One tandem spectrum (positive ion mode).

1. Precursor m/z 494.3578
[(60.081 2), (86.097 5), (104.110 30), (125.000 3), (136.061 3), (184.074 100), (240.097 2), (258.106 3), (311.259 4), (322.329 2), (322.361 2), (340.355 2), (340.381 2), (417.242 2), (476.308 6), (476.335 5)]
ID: Probably LPC O-17:1, C25H52NO6P, as [M+H]+. A better scan would help confirm this. Retention 180 s.
Peaks:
311.259 C19H35O3+ loss of C6H18NO3P
86.097 C5H12N+

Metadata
Species: Homo sapiens
Mass spectrometer: ABI Sciex 6600 TripleTOF
Genotype: circLARP2 knockout
Material: Cultured cells
Strain: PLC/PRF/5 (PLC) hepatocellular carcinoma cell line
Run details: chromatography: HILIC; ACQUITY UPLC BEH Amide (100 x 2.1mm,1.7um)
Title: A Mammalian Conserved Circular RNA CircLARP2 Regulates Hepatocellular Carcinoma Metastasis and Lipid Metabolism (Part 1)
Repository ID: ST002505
